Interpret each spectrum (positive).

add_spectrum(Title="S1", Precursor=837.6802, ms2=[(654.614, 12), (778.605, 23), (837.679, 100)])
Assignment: Mass differences fit C3H9N to 778.605. Likely the lipid SM 42:1;O2 (C47H95N2O6P, [M+Na]+). Estimated probability 0.83. Observed at 8.3 min.

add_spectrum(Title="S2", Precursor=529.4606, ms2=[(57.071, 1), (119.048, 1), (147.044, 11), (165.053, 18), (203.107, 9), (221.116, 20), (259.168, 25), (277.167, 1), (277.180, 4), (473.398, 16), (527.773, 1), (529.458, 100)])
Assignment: Mass differences fit C4H8 to 473.398. Peaks explained: 473.398 C31H53O3+, 277.180 C17H25O3+, 259.168 C17H23O2+, 221.116 C13H17O3+, 203.107 C13H15O2+, 147.044 C9H7O2+. [M+H]+ of C35H60O3; a weak lead is CCCCCCCCCCCCCCCCCCOC(=O)C=Cc1cc(C(C)(C)C)c(O)c(C(C)(C)C)c1 or something close to it. Estimated probability 0.68. Observed at 8.4 min.
Chance of each structure for C35H60O3 [M+H]+: 0.68 CCCCCCCCCCCCCCCCCCOC(=O)C=Cc1cc(C(C)(C)C)c(O)c(C(C)(C)C)c1 | 0.32 something else

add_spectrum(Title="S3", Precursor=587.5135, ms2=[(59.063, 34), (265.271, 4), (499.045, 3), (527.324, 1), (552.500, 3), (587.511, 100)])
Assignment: The ion is C37H67N2O3+. This ion alone may not settle the call. Observed at 8.4 min.

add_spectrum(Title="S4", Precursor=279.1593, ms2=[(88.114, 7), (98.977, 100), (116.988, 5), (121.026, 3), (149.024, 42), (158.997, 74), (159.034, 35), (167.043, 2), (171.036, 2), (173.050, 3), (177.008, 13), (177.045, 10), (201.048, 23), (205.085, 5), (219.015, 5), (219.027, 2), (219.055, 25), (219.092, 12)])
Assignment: Reads as calcium adduct ion (CaC10H27N2O4+). Estimated probability 0.73. Observed at 8.5 min.

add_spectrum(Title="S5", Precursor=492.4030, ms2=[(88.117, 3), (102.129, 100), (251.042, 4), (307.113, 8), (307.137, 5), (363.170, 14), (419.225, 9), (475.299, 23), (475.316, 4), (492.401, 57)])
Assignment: Ion formula probably C30H54NO4+. This scan alone may not settle the call. Estimated probability 0.80. Observed at 8.5 min.

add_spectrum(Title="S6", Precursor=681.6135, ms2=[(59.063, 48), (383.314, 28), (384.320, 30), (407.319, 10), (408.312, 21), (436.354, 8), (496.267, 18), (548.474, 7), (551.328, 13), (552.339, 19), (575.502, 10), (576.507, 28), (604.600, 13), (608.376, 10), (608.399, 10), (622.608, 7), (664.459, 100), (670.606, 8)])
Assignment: Ion formula probably C41H81N2O5+. This ion alone may not settle the call. Observed at 8.5 min.

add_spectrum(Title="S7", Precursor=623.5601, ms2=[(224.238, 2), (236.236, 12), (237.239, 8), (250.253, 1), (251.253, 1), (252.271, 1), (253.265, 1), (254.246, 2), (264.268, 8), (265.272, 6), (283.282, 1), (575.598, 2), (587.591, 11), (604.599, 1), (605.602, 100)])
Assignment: The ion is C39H75O5+. Much of the strong signal is not assigned to this ion. Observed at 8.6 min.

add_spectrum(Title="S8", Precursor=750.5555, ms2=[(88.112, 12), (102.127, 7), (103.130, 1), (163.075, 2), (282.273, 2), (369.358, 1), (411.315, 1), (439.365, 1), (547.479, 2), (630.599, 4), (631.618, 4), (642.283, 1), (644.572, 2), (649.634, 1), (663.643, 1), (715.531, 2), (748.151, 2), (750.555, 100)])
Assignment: Mass differences fit C8H13NO5 to 547.479. Low-mass fragments fit 102.127 C6H16N+, 88.112 C5H14N+. No confident formula. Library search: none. Observed at 8.6 min.

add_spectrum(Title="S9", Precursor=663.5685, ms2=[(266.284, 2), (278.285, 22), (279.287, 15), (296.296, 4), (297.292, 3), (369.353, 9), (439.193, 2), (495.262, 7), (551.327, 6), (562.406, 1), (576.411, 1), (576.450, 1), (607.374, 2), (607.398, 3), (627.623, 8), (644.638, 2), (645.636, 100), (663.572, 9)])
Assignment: The ion is C45H75O3+. This scan alone may not settle the call. Much of the strong signal is not assigned to this ion. Observed at 8.6 min.

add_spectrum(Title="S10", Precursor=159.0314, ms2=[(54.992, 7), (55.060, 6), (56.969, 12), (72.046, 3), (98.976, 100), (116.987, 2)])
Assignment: Reads as inorganic or metal-containing ion. Estimated probability 0.80. Observed at 8.6 min.

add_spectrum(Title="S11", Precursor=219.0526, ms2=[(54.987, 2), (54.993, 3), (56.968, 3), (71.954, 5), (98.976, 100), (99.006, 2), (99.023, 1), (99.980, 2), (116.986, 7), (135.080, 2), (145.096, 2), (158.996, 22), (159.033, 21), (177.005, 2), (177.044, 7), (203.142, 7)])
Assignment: Reads as metal adduct ion. Estimated probability 0.60. Observed at 8.6 min.

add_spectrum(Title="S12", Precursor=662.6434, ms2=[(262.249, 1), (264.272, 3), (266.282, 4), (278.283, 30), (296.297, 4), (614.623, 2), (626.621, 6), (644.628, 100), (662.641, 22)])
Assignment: Ion formula probably C43H84NO3+. This scan alone may not settle the call. Observed at 8.7 min.

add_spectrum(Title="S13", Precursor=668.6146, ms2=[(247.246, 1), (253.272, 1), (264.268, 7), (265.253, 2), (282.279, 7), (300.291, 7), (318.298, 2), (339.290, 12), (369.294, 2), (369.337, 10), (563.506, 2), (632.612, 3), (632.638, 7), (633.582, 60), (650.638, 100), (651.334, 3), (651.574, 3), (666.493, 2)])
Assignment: Peaks explained: 633.582 C41H77O4+, 369.337 C23H45O3+, 339.290 C21H39O3+, 264.268 C18H34N+. The ion is C41H82NO5+. Observed at 8.7 min.

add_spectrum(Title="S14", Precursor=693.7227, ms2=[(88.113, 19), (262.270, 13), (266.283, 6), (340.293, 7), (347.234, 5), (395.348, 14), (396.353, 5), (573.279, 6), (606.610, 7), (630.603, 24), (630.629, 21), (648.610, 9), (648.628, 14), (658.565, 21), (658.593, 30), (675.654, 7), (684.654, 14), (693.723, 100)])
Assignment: Reads as inorganic or metal-containing ion. This scan alone may not settle the call. Estimated probability 0.77. Observed at 8.7 min.

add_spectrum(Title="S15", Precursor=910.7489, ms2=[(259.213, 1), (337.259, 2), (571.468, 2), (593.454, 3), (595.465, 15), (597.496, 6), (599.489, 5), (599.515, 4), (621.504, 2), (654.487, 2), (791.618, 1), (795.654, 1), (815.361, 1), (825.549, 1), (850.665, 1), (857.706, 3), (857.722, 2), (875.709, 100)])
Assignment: Main product ions: 875.709 C57H95O6+, 599.489 C35H67O7+. Ion formula probably C57H100NO7+. Observed at 8.7 min.

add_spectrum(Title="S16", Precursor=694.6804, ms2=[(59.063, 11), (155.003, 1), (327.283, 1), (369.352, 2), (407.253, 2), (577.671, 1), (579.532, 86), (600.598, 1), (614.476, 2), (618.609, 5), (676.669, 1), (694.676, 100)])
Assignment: Reads as inorganic or metal-containing ion. Estimated probability 0.80. Observed at 8.7 min.

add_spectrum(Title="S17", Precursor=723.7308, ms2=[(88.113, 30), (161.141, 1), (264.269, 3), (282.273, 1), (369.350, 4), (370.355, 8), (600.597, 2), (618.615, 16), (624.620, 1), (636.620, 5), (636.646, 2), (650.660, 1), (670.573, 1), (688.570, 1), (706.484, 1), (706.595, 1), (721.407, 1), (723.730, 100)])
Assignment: Tentative formulas, best first: C46H95N2O3+ (score 0.50, explains 59%). If right, neutral C46H94N2O3, [M+H]+. Under C46H95N2O3+: fragments: 264.269 C18H34N+, 88.113 C5H14N+. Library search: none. Observed at 8.7 min.

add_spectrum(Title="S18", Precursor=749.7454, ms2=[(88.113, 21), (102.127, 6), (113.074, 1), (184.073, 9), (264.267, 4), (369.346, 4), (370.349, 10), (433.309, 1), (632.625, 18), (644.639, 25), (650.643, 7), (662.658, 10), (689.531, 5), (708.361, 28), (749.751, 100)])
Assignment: Low-mass fragments fit 102.127 C6H16N+, 88.113 C5H14N+. No confident formula. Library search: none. Observed at 8.7 min.

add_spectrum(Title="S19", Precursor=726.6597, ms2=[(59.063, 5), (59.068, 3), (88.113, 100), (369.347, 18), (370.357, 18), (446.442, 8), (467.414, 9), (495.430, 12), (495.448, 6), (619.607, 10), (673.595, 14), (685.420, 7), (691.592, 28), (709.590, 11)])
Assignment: Ion formula probably C44H88NO6+. This scan alone may not settle the call. Observed at 8.7 min.

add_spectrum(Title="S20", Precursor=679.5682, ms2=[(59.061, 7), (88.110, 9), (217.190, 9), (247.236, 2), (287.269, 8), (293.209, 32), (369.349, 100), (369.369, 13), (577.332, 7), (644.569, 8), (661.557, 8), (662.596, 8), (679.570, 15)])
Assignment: Ion formula probably C45H75O4+. This scan alone may not settle the call. Observed at 8.8 min.

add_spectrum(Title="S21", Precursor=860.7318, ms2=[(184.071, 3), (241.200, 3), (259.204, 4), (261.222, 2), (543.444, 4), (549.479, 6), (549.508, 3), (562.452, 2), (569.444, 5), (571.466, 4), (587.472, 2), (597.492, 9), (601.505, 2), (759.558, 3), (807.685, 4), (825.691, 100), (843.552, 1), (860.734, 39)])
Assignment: Ion formula probably C53H98NO7+. This scan alone may not settle the call. Observed at 8.8 min.

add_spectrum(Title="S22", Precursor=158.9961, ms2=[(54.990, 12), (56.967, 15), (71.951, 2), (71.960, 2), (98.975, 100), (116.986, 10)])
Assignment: Reads as inorganic or metal-containing ion. Estimated probability 0.80. Observed at 8.8 min.

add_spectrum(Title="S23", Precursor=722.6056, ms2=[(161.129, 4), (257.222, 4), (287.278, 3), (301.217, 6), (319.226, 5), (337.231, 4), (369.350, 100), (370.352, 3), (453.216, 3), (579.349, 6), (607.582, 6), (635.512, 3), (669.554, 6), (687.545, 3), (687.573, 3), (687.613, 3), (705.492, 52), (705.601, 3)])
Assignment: Likely the lipid CE 20:4;O2 (C47H76O4, [M+NH4]+). This scan alone may not settle the call. Estimated probability 0.79. Observed at 8.8 min.

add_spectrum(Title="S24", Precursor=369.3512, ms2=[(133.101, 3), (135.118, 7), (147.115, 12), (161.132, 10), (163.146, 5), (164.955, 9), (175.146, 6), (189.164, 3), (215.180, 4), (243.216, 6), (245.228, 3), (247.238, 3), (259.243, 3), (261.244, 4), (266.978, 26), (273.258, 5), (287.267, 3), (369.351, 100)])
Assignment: Fragment formulas: 273.258 C20H33+, 215.180 C16H23+, 161.132 C12H17+. The ion is C27H45+. Observed at 8.9 min.

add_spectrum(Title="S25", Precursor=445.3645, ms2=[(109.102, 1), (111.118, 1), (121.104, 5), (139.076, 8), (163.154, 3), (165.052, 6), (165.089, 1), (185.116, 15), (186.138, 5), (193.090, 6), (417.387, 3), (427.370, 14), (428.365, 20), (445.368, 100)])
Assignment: Ion formula probably C29H49O3+. This scan alone may not settle the call. Estimated probability 0.71. Observed at 8.9 min.
Chance of each structure for C29H48O3 [M+H]+: 0.07 Schleicherastatin 5, CCC(CC(O)C(C)C1CCC2C3C(=O)C=C4CC(O)CCC4(C)C3CCC12C)C(C)C | 0.03 Cc1c(C)c2c(c(C)c1O)CC(=O)C(C)(CCCC(C)CCCC(C)CCCC(C)C)O2 | 0.03 CC(C)CCCC(C)C1CCC2C3CCC4C(C)(C)OC5CC(=O)OCC54C3CCC12C | 0.87 something else

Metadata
Study design: Plasma metabolomics of high and low capacity running rats fed ad libitum or calorie restricted (40%) for one year. Animals were sampled fed or fasted. The aim is to link caloric restriction effects to intrinsic oxidative capacity.
Method: reversed phase LC-QTOF
Run type: pooled QC
Study: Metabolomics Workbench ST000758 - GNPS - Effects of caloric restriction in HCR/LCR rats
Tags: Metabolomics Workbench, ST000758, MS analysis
